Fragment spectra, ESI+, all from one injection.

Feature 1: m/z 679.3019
{677.318|10, 645.143|6, 468.739|7, 449.115|7 <C14H25O16+>, 431.200|7, 416.072|7, 407.106|7, 383.147|10, 372.181|7, 337.184|14 <C15H29O8+>, 327.102|6 <C22H15O3+>, 280.147|7, 279.142|21 <C12H23O7+>, 269.081|7 <C16H13O4+>, 262.132|9, 259.101|6 <C8H19O9+>, 243.112|6, 221.091|6, 211.102|13, 203.090|19 <C9H15O5+>, 187.105|6, 185.080|13 <C9H13O4+>, 178.096|6, 161.079|18 <C7H13O4+>, 153.028|6, 143.071|100 <C7H11O3+>, 130.085|6, 87.040|6}
What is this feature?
Ion C27H51O19+, likely [M+H]+ of C27H50O19; structure open. A better scan would help confirm this. Estimated probability 0.78. RT = 2.2 min

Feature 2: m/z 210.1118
{210.112|100 <precursor>, 194.091|2, 193.104|2, 193.051|2, 188.030|2, 183.108|2, 180.097|1, 175.021|1, 167.097|2, 165.098|1, 163.028|2, 159.028|2, 155.052|1, 154.987|2, 143.090|2, 125.094|2, 115.064|2, 112.086|3, 102.973|2, 97.063|4 <C6H9O+>, 97.048|2, 96.044|28 <C5H6NO+>}
What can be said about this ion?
Ion C11H16NO3+, likely [M+H]+ of C11H15NO3; structure open. Estimated probability 0.80. RT = 2.0 min

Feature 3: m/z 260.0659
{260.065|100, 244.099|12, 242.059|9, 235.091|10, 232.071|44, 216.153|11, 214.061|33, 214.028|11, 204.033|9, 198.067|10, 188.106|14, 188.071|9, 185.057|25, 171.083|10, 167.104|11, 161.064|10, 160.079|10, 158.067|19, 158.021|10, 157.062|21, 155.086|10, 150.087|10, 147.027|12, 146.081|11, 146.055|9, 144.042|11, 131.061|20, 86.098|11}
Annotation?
Tentative composition C12H10N3O4+. RT = 2.1 min

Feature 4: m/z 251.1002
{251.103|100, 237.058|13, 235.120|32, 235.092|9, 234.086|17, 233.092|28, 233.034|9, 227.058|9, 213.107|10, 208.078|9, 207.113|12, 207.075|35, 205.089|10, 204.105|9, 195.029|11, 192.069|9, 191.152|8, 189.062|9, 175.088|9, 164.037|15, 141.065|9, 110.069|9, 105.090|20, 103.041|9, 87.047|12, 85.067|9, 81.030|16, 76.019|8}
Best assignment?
Tentative composition C12H15N2O4+. A better scan would help confirm this. RT = 2.2 min

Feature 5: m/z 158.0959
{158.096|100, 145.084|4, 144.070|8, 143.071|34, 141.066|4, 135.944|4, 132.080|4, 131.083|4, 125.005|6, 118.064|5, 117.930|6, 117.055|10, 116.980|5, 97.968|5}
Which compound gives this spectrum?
Tentative composition C11H12N+. May be an in-source fragment. RT = 2.3 min

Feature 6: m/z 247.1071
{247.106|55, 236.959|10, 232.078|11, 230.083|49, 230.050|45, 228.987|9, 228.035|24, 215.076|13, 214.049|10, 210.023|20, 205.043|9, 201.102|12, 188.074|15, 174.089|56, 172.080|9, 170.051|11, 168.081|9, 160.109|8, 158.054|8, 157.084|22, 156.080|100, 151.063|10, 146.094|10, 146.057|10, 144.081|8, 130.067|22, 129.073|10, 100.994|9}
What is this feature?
Ion C13H15N2O3+, likely [M+H]+ of C13H14N2O3; structure open. RT = 2.0 min

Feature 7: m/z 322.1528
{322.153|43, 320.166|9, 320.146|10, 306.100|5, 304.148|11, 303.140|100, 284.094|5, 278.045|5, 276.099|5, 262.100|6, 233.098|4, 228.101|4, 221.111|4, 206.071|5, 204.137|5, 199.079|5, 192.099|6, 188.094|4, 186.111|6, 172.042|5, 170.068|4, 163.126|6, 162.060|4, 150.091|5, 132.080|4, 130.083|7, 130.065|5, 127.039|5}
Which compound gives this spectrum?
Tentative composition C19H20N3O2+. A better scan would help confirm this. RT = 2.0 min

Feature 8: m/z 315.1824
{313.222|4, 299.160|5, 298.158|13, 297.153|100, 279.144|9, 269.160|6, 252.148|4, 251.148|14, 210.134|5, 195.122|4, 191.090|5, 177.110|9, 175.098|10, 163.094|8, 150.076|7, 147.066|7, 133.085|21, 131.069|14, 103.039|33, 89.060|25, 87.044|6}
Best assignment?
Reads as magnesium adduct ion (MgC15H31O3S+). Estimated probability 0.50. RT = 2.2 min

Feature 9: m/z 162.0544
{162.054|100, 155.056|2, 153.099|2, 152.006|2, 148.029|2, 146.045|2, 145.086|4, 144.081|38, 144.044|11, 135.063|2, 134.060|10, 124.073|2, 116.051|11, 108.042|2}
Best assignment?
Ion formula C9H8NO2+; adduct and structure open. A better scan would help confirm this. RT = 2.1 min

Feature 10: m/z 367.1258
{365.198|19, 350.158|7, 349.198|14, 348.189|8, 322.121|23, 321.157|12, 321.120|100 <C17H16F3N2O+ (CH2O2 lost)>, 320.154|8, 300.064|10 <C17H9F3NO+ (CH9NO2 lost)>, 295.105|11, 277.092|46 <C15H12F3N2+ (C3H6O3 lost)>, 259.092|13, 256.071|6, 251.076|7, 233.067|9, 233.042|6, 225.059|10, 207.054|10 <C10H8FN2O2+>, 195.096|6 <C12H13F2+>, 191.075|7, 189.039|26, 186.093|7, 184.105|10, 180.067|11, 163.091|7, 150.057|7 <C5H9FNO3+>, 145.015|8, 136.081|6}
Which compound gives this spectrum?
Tentative composition C18H18F3N2O3+. Estimated probability 0.57. RT = 2.2 min

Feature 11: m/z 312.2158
{312.217|100 <precursor>, 310.671|2, 310.172|4, 310.149|4, 293.061|2, 254.149|3, 253.142|29 <C14H21O4+ (C3H9N lost)>, 235.126|2, 207.117|3, 197.086|2, 196.074|2, 192.107|2, 191.103|6, 165.087|3, 163.140|2, 163.110|3 <C11H15O+>, 150.092|1 <C9H12NO+>, 149.095|4 <C10H13O+>, 147.081|4 <C10H11O+>, 146.024|2, 145.100|5 <C11H13+>, 135.078|3, 131.087|2, 129.069|2 <C10H9+>, 117.069|1 <C9H9+>, 105.071|2, 103.038|4 <C4H7O3+>, 83.049|2 <C5H7O+>}
Best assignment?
Tentative composition C17H30NO4+. Estimated probability 0.86. RT = 2.3 min

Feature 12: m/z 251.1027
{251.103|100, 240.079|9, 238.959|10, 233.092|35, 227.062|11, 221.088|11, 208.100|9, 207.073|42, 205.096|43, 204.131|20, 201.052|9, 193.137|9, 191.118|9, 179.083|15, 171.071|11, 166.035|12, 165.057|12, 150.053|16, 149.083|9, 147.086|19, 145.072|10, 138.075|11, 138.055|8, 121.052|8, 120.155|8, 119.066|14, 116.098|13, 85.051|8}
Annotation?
Ion C12H15N2O4+, likely [M+H]+ of C12H14N2O4; structure open. RT = 2.1 min

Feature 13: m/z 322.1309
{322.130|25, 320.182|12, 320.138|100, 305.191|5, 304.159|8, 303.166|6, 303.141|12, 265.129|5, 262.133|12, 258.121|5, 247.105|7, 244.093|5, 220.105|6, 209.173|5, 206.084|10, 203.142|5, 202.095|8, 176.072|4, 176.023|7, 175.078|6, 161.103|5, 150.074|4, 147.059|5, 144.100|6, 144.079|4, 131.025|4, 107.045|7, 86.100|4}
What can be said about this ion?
Tentative composition C17H16N5O2+. A better scan would help confirm this. RT = 2.2 min

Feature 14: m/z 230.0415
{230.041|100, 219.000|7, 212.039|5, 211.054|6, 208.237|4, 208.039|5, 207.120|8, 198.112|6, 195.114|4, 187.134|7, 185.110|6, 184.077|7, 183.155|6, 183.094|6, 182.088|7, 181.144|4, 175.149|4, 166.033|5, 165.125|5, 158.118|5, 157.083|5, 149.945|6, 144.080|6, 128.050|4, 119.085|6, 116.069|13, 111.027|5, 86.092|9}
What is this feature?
Tentative composition C10H9NNaO4+. Another ion of the same compound would help confirm this. RT = 2.1 min

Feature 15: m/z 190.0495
{166.093|10, 163.063|9, 162.095|7, 162.054|100 <C9H8NO2+ (CO lost)>, 148.043|8, 144.046|22, 143.071|8, 130.066|8, 116.071|7, 115.051|10, 95.082|6}
What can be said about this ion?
Ion C10H8NO3+, likely [M+H]+ of C10H7NO3; structure open. A better scan would help confirm this. Estimated probability 0.92. RT = 2.1 min.
Possible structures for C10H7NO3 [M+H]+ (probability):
- Kynurenic acid, O=C(O)c1cc(=O)c2ccccc2[nH]1, p=0.28
- 8-hydroxy-2-quinolinecarboxylic acid, O=C(O)c1ccc2cccc(O)c2n1, p=0.09
- something else, p=0.63

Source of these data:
Species: Homo sapiens
Mass spectrometer: maXis impact HD
Extract: 90% ethanol-water
Method: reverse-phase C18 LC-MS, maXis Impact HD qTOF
Material: stool (fecal swab)
Dataset: American Gut Phase 1 - Metabolomics
MassIVE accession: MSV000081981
